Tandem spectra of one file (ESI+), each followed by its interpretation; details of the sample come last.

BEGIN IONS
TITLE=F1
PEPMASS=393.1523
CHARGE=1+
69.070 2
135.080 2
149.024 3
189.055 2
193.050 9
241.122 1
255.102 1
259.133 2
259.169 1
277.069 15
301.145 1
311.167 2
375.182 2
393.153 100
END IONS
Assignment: Best ion formula, uncertain: C18H26NaO8+. Estimated probability 0.59. Retention 10.1 min.

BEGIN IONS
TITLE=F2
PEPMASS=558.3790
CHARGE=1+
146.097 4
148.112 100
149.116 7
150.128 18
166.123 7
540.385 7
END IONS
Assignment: Low-mass fragments fit 166.123 C10H16NO+, 150.128 C10H16N+, 148.112 C10H14N+. Candidate ion formulas, none certain: C33H52NO6+, score 0.68. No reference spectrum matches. Retention 10.3 min.

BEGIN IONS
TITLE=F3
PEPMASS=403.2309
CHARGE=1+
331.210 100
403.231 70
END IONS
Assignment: Likely formula C18H36O8 ([M+Na]+, ion C18H36NaO8+). Class: Carboxylic acids and derivatives. A better scan would help confirm this. Estimated probability 0.90. Retention 10.4 min.
Ranked candidates for C18H36O8 [M+Na]+: CCC(C)COCCOCCOCCOCCOCCOCCC(=O)O, p=0.07; CCCCCOCCOCCOCCOCCOCCOCCC(=O)O, p=0.04; not listed, p=0.89

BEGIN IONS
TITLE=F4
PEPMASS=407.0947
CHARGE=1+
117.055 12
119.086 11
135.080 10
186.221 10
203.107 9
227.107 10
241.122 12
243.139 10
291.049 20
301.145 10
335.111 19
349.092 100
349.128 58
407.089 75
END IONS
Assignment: Low-mass fragments fit 135.080 C9H11O+, 119.086 C9H11+, 117.055 C5H9O3+. Formula: undetermined. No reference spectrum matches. Retention 10.4 min.

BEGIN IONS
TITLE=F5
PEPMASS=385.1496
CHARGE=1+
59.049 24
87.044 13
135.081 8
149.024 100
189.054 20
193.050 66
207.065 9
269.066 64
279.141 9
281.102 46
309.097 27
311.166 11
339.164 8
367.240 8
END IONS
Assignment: Best ion formula, uncertain: C18H25O9+. Estimated probability 0.63. Retention 10.5 min.

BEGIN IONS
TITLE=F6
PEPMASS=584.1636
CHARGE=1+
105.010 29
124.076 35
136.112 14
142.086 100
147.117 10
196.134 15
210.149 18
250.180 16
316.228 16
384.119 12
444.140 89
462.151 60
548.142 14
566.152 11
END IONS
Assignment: Mass differences fit H2O to 566.152, 2 H2O to 548.142. Low-mass fragments fit 142.086 C7H12NO2+, 136.112 C9H14N+, 124.076 C7H10NO+. Candidate ion formulas, none certain: C26H36NO8P2S+, score 0.09. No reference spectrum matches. Retention 10.5 min.

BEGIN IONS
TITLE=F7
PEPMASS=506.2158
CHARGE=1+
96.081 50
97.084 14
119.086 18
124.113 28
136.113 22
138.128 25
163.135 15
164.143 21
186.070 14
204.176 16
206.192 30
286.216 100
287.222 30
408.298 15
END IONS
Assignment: Low-mass fragments fit 138.128 C9H16N+, 124.113 C8H14N+, 96.081 C6H10N+. Formula: undetermined. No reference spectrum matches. Retention 10.6 min.

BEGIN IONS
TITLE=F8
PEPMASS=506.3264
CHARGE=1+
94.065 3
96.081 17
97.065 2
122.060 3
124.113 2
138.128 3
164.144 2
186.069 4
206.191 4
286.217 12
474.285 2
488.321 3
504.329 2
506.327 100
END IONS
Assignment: Low-mass fragments fit 122.060 C7H8NO+, 96.081 C6H10N+, 94.065 C6H8N+. Formula: undetermined. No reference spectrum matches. Retention 10.6 min.

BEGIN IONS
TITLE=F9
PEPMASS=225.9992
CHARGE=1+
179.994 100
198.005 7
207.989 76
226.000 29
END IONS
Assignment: Mass differences fit H2O to 207.989, CH2O2 to 179.994. Likely 2-(1,3-benzothiazol-2-ylsulfanyl)acetic acid, O=C(O)CSc1nc2ccccc2s1 (C9H7NO2S2, [M+H]+). Class: Benzothiazoles. Estimated probability 0.79. Retention 10.7 min.
Ranked candidates for C9H7NO2S2 [M+H]+: 2-(1,3-benzothiazol-2-ylsulfanyl)acetic acid, O=C(O)CSc1nc2ccccc2s1, p=0.79; not listed, p=0.21

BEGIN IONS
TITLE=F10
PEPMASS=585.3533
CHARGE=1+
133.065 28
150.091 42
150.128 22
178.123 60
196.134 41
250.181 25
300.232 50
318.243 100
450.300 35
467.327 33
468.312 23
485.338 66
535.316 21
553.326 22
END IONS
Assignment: Mass differences fit CH4O to 553.326. Likely formula C33H48N2O7 ([M+H]+, ion C33H49N2O7+). A better scan would help confirm this. Estimated probability 0.79. Retention 10.7 min.

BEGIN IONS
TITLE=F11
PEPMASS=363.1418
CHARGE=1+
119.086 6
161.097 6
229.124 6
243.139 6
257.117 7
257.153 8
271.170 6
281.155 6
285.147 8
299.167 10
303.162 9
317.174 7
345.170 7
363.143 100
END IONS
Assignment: Best ion formula, uncertain: C17H24NaO7+. A better scan would help confirm this. Estimated probability 0.70. Retention 10.8 min.

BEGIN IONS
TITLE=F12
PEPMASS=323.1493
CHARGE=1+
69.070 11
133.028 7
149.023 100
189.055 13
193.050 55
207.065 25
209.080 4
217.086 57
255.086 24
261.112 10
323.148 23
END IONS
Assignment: Mass differences fit C5H8 to 255.086. Likely formula C17H22O6 ([M+H]+, ion C17H23O6+). Class: Benzene and substituted derivatives. Estimated probability 0.85. Retention 10.8 min.

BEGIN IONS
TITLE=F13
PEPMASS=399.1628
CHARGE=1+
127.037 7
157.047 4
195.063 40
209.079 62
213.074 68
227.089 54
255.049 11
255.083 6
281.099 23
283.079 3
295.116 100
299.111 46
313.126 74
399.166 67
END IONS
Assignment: Candidate ion formulas, none certain: C17H28NaO9+, score 0.41. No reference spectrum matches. Retention 10.8 min.

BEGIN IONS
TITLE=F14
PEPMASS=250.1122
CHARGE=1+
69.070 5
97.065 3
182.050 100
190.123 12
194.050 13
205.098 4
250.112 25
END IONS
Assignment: Mass differences fit C4H8 to 194.050, C5H8 to 182.050. Likely N-(3-methylbut-2-enyl)-2-methylsulfanyl-7H-purin-6-amine, CSc1nc(NCC=C(C)C)c2[nH]cnc2n1 (C11H15N5S, [M+H]+). Class: Imidazopyrimidines. Estimated probability 0.76. Retention 10.9 min.
Ranked candidates for C11H15N5S [M+H]+: N-(3-methylbut-2-enyl)-2-methylsulfanyl-7H-purin-6-amine, CSc1nc(NCC=C(C)C)c2[nH]cnc2n1, p=0.76; not listed, p=0.24

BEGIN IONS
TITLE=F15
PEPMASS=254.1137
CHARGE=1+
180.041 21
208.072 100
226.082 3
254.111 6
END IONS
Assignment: Mass differences fit C2H6O to 208.072. Likely formula C11H15N3O4 ([M+H]+, ion C11H16N3O4+). Estimated probability 0.75. Retention 11.0 min.
Ranked candidates for C11H15N3O4 [M+H]+: diethyl 2-[(1H-pyrazol-5-ylamino)methylidene]propanedioate, CCOC(=O)C(=CNc1ccn[nH]1)C(=O)OCC, p=0.06; diethyl 2,6-diaminopyridine-3,5-dicarboxylate, CCOC(=O)c1cc(C(=O)OCC)c(N)nc1N, p=0.05; not listed, p=0.89

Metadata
Source given for the study: environmental samples
Instrument: Q Exactive
Preparation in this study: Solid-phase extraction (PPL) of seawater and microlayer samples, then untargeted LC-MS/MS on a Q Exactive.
Setting: seaspray mesocosm
Extract: solid-phase extraction (PPL)
Material: total organic matter
Title: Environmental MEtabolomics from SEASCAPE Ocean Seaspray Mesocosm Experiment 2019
